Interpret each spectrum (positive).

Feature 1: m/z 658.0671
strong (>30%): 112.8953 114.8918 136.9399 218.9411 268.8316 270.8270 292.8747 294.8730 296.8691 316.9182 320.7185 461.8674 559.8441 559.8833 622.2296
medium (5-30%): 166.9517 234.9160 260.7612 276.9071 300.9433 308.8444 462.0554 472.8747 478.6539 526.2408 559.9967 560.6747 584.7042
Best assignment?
Reads as inorganic or metal-containing ion. Estimated probability 0.65. RT 0.4 min.

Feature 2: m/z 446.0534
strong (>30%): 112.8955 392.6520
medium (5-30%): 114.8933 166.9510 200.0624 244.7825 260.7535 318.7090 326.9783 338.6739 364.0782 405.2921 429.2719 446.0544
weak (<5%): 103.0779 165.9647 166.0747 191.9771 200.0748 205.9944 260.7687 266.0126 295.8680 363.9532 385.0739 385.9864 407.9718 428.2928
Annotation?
Reads as inorganic or metal-containing ion. Estimated probability 0.80. RT 0.4 min.

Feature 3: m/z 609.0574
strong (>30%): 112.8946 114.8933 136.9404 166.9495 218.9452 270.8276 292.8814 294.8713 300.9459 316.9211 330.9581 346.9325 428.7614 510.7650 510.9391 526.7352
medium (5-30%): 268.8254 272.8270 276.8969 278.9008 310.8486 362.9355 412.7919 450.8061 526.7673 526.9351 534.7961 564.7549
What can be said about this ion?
Reads as inorganic or metal-containing ion. Estimated probability 0.80. RT 0.4 min.

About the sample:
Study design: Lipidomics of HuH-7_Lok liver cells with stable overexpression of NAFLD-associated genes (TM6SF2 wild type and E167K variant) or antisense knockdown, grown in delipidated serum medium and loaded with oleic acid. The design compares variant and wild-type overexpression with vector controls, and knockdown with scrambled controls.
Method: positive mode QTOF
Run type: pooled QC
Study: Metabolomics Workbench ST000680 - GNPS - Functional genomics study on Non Alcoholic fatty liver disease (NAFLD) - part III
